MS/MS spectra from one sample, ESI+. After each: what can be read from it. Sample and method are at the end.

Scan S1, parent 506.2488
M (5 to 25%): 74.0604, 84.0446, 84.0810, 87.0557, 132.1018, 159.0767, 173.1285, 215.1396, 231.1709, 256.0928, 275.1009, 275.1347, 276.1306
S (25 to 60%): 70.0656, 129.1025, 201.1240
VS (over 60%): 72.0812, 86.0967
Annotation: Small ions: 159.0767 C6H11N2O3+, 87.0557 C3H7N2O+, 86.0967 C5H12N+, 84.0810 C5H10N+, 84.0446 C4H6NO+, 74.0604 C3H8NO+, 72.0812 C4H10N+, 70.0656 C4H8N+. Observed at 57 s.

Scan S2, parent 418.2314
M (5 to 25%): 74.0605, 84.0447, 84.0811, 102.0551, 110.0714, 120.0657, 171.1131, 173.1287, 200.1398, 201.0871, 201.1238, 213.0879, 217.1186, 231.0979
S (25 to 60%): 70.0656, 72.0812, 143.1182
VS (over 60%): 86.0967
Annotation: Ion formula probably C17H32N5O7+. Observed at 60 s.
Peak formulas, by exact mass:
  231.0979 = C9H15N2O5+
  217.1186 = C9H17N2O4+
  213.0879 = C9H13N2O4+
  201.1238 = C9H17N2O3+
  201.0871 = C8H13N2O4+
  200.1398 = C9H18N3O2+
  173.1287 = C8H17N2O2+
  171.1131 = C8H15N2O2+
  143.1182 = C7H15N2O+
  110.0714 = C5H8N3+
  102.0551 = C4H8NO2+
  86.0967 = C5H12N+
  84.0811 = C5H10N+
  84.0447 = C4H6NO+
  74.0605 = C3H8NO+
  72.0812 = C4H10N+
  70.0656 = C4H8N+

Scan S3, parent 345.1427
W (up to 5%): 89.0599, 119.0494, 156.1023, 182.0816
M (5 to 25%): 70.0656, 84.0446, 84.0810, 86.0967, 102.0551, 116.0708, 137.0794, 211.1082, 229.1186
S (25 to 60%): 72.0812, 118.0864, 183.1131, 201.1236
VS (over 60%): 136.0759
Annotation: Tentatively Tyr-Tyr, NC(Cc1ccc(O)cc1)C(=O)NC(Cc1ccc(O)cc1)C(=O)O or a related isomer (C18H20N2O5, [M+H]+). Class: Carboxylic acids and derivatives. Observed at 64 s.
Peak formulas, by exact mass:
  229.1186 = C10H17N2O4+
  211.1082 = C10H15N2O3+
  183.1131 = C9H15N2O2+
  182.0816 = C9H12NO3+
  136.0759 = C8H10NO+
  119.0494 = C8H7O+
  118.0864 = C5H12NO2+
  116.0708 = C5H10NO2+
  102.0551 = C4H8NO2+
  86.0967 = C5H12N+
  84.0810 = C5H10N+
  84.0446 = C4H6NO+
  72.0812 = C4H10N+
  70.0656 = C4H8N+
Structure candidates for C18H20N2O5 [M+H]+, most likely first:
  Tyr-Tyr, NC(Cc1ccc(O)cc1)C(=O)NC(Cc1ccc(O)cc1)C(=O)O: 0.69
  none of these: 0.31

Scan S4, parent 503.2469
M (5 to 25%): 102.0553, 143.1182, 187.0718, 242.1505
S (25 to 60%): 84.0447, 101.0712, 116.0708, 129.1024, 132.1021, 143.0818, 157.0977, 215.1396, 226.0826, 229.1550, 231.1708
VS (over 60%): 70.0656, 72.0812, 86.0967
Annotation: Small ions: 143.0818 C6H11N2O2+, 116.0708 C5H10NO2+, 102.0553 C4H8NO2+, 101.0712 C4H9N2O+, 86.0967 C5H12N+, 84.0447 C4H6NO+, 72.0812 C4H10N+, 70.0656 C4H8N+. Observed at 59 s.

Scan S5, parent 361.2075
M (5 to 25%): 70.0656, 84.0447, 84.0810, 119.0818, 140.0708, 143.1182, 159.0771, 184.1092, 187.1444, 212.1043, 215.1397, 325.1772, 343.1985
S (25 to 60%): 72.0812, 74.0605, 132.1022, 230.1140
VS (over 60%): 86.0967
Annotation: Tentatively Gln-Thr-Leu, CC(C)CC(NC(=O)C(NC(=O)C(N)CCC(N)=O)C(C)O)C(=O)O or a related isomer (C15H28N4O6, [M+H]+). Observed at 61 s.
Peak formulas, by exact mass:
  343.1985 = C15H27N4O5+
  230.1140 = C9H16N3O4+
  215.1397 = C10H19N2O3+
  187.1444 = C9H19N2O2+
  184.1092 = C8H14N3O2+
  159.0771 = C6H11N2O3+
  143.1182 = C7H15N2O+
  140.0708 = C7H10NO2+
  132.1022 = C6H14NO2+
  119.0818 = C4H11N2O2+
  86.0967 = C5H12N+
  84.0810 = C5H10N+
  84.0447 = C4H6NO+
  74.0605 = C3H8NO+
  72.0812 = C4H10N+
  70.0656 = C4H8N+
Structure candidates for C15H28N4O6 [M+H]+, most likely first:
  Gln-Thr-Leu, CC(C)CC(NC(=O)C(NC(=O)C(N)CCC(N)=O)C(C)O)C(=O)O: 0.30
  Gln-Thr-Ile, CCC(C)C(NC(=O)C(NC(=O)C(N)CCC(N)=O)C(C)O)C(=O)O: 0.11
  none of these: 0.59

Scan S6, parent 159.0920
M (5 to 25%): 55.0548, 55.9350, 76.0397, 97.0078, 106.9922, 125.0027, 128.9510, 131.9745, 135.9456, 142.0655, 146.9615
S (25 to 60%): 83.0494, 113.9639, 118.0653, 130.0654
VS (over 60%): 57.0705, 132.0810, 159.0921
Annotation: The ion is C10H11N2+. Observed at 62 s.

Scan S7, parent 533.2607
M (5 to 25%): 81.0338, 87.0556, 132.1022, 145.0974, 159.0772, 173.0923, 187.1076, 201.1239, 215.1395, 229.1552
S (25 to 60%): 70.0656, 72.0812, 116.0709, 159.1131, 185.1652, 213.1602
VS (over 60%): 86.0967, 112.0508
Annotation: [2M+H]+ of C13H18N2O4; probably H-Thr-Phe-OH, CC(O)C(N)C(=O)NC(Cc1ccccc1)C(=O)O or a near isomer. Another ion of the same compound would help confirm this. Observed at 60 s.
Peak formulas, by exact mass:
  229.1552 = C11H21N2O3+
  215.1395 = C10H19N2O3+
  213.1602 = C11H21N2O2+
  201.1239 = C9H17N2O3+
  187.1076 = C8H15N2O3+
  185.1652 = C10H21N2O+
  173.0923 = C7H13N2O3+
  159.1131 = C7H15N2O2+
  159.0772 = C6H11N2O3+
  145.0974 = C6H13N2O2+
  132.1022 = C6H14NO2+
  116.0709 = C5H10NO2+
  112.0508 = C4H6N3O+
  87.0556 = C3H7N2O+
  86.0967 = C5H12N+
  81.0338 = C5H5O+
  72.0812 = C4H10N+
  70.0656 = C4H8N+

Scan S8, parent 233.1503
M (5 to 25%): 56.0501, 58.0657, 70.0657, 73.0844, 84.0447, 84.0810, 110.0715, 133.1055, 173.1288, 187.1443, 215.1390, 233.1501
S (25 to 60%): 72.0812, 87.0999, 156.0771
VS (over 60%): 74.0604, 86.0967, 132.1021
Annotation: C10H21N2O4+; most likely C10H20N2O4 as [M+H]+. No structure assigned. Class: Carboxylic acids and derivatives. Observed at 65 s.
Peak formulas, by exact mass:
  233.1501 = precursor
  215.1390 = C10H19N2O3+
  187.1443 = C9H19N2O2+
  173.1288 = C8H17N2O2+
  132.1021 = C6H14NO2+
  86.0967 = C5H12N+
  84.0810 = C5H10N+
  84.0447 = C4H6NO+
  74.0604 = C3H8NO+
  72.0812 = C4H10N+
  70.0657 = C4H8N+
  58.0657 = C3H8N+
  56.0501 = C3H6N+
Structure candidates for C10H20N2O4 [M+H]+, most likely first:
  Threonylleucine, CC(C)CC(NC(=O)C(N)C(C)O)C(=O)O: 0.07
  Thr-Ile, CCC(C)C(NC(=O)C(N)C(C)O)C(=O)O: 0.06
  none of these: 0.87

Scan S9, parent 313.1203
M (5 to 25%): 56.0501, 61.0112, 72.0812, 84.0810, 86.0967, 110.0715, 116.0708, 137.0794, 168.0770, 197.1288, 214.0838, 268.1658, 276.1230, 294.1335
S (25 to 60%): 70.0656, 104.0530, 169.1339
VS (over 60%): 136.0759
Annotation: C14H21N2O4S+; most likely C14H20N2O4S as [M+H]+. No structure assigned. Class: Carboxylic acids and derivatives. Observed at 59 s.
Peak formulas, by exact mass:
  197.1288 = C10H17N2O2+
  169.1339 = C9H17N2O+
  136.0759 = C8H10NO+
  116.0708 = C5H10NO2+
  104.0530 = C4H10NS+
  86.0967 = C5H12N+
  84.0810 = C5H10N+
  72.0812 = C4H10N+
  70.0656 = C4H8N+
  61.0112 = C2H5S+
  56.0501 = C3H6N+
Structure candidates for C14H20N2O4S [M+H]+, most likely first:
  Methionyl-tyrosine, CSCCC(N)C(=O)NC(Cc1ccc(O)cc1)C(=O)O: 0.49
  Tyr-Met, CSCCC(NC(=O)C(N)Cc1ccc(O)cc1)C(=O)O: 0.04
  none of these: 0.47

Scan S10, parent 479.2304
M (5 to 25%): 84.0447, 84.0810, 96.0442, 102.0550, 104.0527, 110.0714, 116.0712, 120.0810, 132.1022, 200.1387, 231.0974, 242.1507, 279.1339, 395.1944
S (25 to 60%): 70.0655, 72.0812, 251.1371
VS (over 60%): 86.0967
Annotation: Small ions: 116.0712 C5H10NO2+, 102.0550 C4H8NO2+, 86.0967 C5H12N+, 84.0810 C5H10N+, 84.0447 C4H6NO+, 72.0812 C4H10N+, 70.0655 C4H8N+. Observed at 55 s.

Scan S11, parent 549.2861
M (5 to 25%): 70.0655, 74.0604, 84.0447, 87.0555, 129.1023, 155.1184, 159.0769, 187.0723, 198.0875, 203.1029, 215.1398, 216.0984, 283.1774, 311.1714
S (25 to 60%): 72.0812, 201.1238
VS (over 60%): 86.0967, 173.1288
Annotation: Small ions: 155.1184 C8H15N2O+, 87.0555 C3H7N2O+, 86.0967 C5H12N+, 84.0447 C4H6NO+, 74.0604 C3H8NO+, 72.0812 C4H10N+, 70.0655 C4H8N+. Observed at 56 s.

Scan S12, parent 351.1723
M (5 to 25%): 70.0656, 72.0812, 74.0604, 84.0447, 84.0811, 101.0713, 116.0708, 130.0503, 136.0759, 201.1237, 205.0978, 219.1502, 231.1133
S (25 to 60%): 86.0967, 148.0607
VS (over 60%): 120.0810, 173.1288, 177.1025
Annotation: Small ions: 130.0503 C5H8NO3+, 116.0708 C5H10NO2+, 101.0713 C4H9N2O+, 86.0967 C5H12N+, 84.0811 C5H10N+, 84.0447 C4H6NO+, 74.0604 C3H8NO+, 72.0812 C4H10N+, 70.0656 C4H8N+. Tentative formulas, best first: C21H23N2O3+ (score 0.13, explains 94%). Observed at 63 s.

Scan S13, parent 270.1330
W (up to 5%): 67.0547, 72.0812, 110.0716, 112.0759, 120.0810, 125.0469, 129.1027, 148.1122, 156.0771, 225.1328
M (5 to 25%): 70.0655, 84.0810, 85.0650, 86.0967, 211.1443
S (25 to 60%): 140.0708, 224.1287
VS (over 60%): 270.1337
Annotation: Ion formula probably C13H20NO5+. This scan alone may not settle the call. Observed at 54 s.
Peak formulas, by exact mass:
  270.1337 = precursor
  224.1287 = C12H18NO3+
  148.1122 = C10H14N+
  140.0708 = C7H10NO2+
  112.0759 = C6H10NO+
  86.0967 = C5H12N+
  85.0650 = C5H9O+
  84.0810 = C5H10N+
  72.0812 = C4H10N+
  70.0655 = C4H8N+
  67.0547 = C5H7+

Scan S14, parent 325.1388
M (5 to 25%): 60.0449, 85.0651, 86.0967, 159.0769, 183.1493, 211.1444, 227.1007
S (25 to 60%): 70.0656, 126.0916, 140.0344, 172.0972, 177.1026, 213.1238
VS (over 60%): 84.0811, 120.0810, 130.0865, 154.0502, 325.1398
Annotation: Small ions: 140.0344 C6H6NO3+, 86.0967 C5H12N+, 85.0651 C5H9O+, 84.0811 C5H10N+, 70.0656 C4H8N+, 60.0449 C2H6NO+. Tentative formulas, best first: C15H21N2O6+ (score 0.23, explains 94%). Observed at 59 s.

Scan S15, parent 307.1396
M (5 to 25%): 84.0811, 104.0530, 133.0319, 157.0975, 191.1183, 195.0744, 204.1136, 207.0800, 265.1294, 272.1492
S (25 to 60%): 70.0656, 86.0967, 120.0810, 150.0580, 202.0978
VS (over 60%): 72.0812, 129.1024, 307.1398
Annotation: Mass differences fit C2H2O to 265.1294. Small ions: 86.0967 C5H12N+, 84.0811 C5H10N+, 72.0812 C4H10N+, 70.0656 C4H8N+. Observed at 67 s.

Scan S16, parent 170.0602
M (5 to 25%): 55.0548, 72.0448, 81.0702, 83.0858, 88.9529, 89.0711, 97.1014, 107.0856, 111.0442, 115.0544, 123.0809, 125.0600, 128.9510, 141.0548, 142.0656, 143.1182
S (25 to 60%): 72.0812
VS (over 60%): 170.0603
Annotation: The ion is C11H8NO+. Another ion of the same compound would help confirm this. Observed at 64 s.

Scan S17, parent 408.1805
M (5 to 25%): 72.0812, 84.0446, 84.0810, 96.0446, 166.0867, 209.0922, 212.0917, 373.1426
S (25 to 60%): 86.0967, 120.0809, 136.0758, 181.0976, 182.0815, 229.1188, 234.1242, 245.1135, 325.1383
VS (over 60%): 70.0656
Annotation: Mass differences fit H2O + NH3 to 373.1426. Tentative formulas, best first: C16H30N3O7S+ (score 0.60, explains 100%). Assuming C16H30N3O7S+: assigned ions: 373.1426 C16H25N2O6S+, 325.1383 C15H21N2O6+, 245.1135 C10H17N2O5+, 229.1188 C10H17N2O4+, 212.0917 C10H14NO4+, 209.0922 C10H13N2O3+, 182.0815 C9H12NO3+, 181.0976 C9H13N2O2+, 166.0867 C9H12NO2+, 136.0758 C8H10NO+, 96.0446 C5H6NO+, 86.0967 C5H12N+, 84.0810 C5H10N+, 84.0446 C4H6NO+, 72.0812 C4H10N+, 70.0656 C4H8N+. Observed at 56 s.

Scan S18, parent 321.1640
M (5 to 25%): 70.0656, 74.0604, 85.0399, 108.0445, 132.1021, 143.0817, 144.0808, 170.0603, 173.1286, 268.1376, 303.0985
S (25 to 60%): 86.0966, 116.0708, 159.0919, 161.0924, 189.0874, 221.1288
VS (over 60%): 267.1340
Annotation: Ion formula probably C13H25N2O7+. This scan alone may not settle the call. Observed at 54 s.
Peak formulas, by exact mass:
  267.1340 = C13H19N2O4+
  221.1288 = C12H17N2O2+
  189.0874 = C7H13N2O4+
  173.1286 = C8H17N2O2+
  170.0603 = C11H8NO+
  161.0924 = C6H13N2O3+
  159.0919 = C10H11N2+
  144.0808 = C10H10N+
  143.0817 = C6H11N2O2+
  132.1021 = C6H14NO2+
  116.0708 = C5H10NO2+
  108.0445 = C6H6NO+
  86.0966 = C5H12N+
  85.0399 = C3H5N2O+
  74.0604 = C3H8NO+
  70.0656 = C4H8N+

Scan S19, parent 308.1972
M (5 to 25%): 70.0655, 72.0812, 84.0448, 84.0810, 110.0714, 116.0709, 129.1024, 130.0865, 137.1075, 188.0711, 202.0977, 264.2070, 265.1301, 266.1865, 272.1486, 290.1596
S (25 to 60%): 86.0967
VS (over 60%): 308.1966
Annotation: C16H26N3O3+; most likely C16H25N3O3 as [M+H]+. No structure assigned. Class: Carboxylic acids and derivatives. Observed at 57 s.
Peak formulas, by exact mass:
  308.1966 = precursor
  266.1865 = C14H24N3O2+
  264.2070 = C15H26N3O+
  137.1075 = C8H13N2+
  130.0865 = C6H12NO2+
  129.1024 = C6H13N2O+
  116.0709 = C5H10NO2+
  110.0714 = C5H8N3+
  86.0967 = C5H12N+
  84.0810 = C5H10N+
  84.0448 = C4H6NO+
  72.0812 = C4H10N+
  70.0655 = C4H8N+

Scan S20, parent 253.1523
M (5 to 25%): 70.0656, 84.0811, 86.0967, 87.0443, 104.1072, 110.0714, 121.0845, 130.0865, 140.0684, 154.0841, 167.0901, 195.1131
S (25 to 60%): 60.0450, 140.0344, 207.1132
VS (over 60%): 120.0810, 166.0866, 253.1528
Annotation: Ion formula probably C11H22N2NaO3+. Class: Carboxylic acids and derivatives. Observed at 59 s.
Peak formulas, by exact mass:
  253.1528 = precursor
  166.0866 = C9H12NO2+
  154.0841 = C6H13NNaO2+
  140.0684 = C5H11NNaO2+
  130.0865 = C6H12NO2+
  104.1072 = C5H14NO+
  87.0443 = C4H7O2+
  86.0967 = C5H12N+
  84.0811 = C5H10N+
  70.0656 = C4H8N+
  60.0450 = C2H6NO+

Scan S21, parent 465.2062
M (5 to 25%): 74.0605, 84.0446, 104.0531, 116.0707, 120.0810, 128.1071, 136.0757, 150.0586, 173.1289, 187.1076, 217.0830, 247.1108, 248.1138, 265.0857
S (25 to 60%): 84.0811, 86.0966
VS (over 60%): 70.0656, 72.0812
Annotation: Small ions: 116.0707 C5H10NO2+, 86.0966 C5H12N+, 84.0811 C5H10N+, 84.0446 C4H6NO+, 74.0605 C3H8NO+, 72.0812 C4H10N+, 70.0656 C4H8N+. Tentative formulas, best first: C23H33N2O6S+ (score 0.19, explains 100%). Observed at 55 s.

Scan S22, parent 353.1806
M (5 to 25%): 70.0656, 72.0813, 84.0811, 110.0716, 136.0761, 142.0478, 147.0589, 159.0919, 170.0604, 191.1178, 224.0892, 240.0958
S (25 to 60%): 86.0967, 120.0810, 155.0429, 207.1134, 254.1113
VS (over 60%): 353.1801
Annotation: Ion formula probably C14H26N4NaO5+. Another ion of the same compound would help confirm this. Observed at 55 s.
Peak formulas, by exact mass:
  353.1801 = precursor
  254.1113 = C9H17N3NaO4+
  240.0958 = C8H15N3NaO4+
  224.0892 = C9H15NNaO4+
  207.1134 = C11H15N2O2+
  191.1178 = C11H15N2O+
  170.0604 = C11H8NO+
  159.0919 = C10H11N2+
  155.0429 = C4H8N2NaO3+
  142.0478 = C4H9NNaO3+
  136.0761 = C8H10NO+
  110.0716 = C5H8N3+
  86.0967 = C5H12N+
  84.0811 = C5H10N+
  72.0813 = C4H10N+
  70.0656 = C4H8N+

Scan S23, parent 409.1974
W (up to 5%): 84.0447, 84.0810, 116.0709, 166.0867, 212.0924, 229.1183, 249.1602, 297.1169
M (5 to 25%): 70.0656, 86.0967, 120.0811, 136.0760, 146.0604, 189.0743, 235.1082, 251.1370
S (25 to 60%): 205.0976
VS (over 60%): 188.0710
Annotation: Small ions: 86.0967 C5H12N+, 70.0656 C4H8N+. Tentative formulas, best first: C20H29N2O7+ (score 0.33, explains 88%). Observed at 68 s.

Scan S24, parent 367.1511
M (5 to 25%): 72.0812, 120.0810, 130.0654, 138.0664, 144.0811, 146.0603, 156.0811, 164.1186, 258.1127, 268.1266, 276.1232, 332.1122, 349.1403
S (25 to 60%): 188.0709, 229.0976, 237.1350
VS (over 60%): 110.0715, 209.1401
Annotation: C17H23N2O7+; most likely C17H22N2O7 as [M+H]+. No structure assigned. This scan alone may not settle the call. Observed at 56 s.
Peak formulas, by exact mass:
  349.1403 = C17H21N2O6+
  332.1122 = C17H18NO6+
  276.1232 = C15H18NO4+
  258.1127 = C15H16NO3+
  229.0976 = C13H13N2O2+
  209.1401 = C12H19NO2+•
  188.0709 = C11H10NO2+
  156.0811 = C11H10N+
  146.0603 = C9H8NO+
  144.0811 = C10H10N+
  130.0654 = C9H8N+
  72.0812 = C4H10N+
Structure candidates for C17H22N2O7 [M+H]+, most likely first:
  1-beta-D-Glucopyranosyl-L-tryptophan, NC(Cc1cn(C2OC(CO)C(O)C(O)C2O)c2ccccc12)C(=O)O: 0.07
  Tryptophan 2-C-mannoside, NC(Cc1c(C2OC(CO)C(O)C(O)C2O)[nH]c2ccccc12)C(=O)O: 0.05
  none of these: 0.88

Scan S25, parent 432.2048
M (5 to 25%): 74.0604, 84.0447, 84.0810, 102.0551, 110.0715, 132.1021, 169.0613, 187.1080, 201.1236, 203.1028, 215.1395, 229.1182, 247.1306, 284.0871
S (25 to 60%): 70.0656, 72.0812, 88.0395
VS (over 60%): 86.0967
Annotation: Small ions: 102.0551 C4H8NO2+, 88.0395 C3H6NO2+, 86.0967 C5H12N+, 84.0810 C5H10N+, 84.0447 C4H6NO+, 74.0604 C3H8NO+, 72.0812 C4H10N+, 70.0656 C4H8N+. Observed at 58 s.

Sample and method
Organism: Mus musculus
MS platform: QExactive
Preparation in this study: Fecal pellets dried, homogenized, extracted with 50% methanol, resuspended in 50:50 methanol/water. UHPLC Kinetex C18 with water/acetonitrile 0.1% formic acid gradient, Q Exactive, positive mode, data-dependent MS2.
Time: 1 week
Material: feces
Strain: DBA/2J
Data set: Mouse Paroxetine administration
Tags: fecal metabolome, paroxetine, mouse
Repository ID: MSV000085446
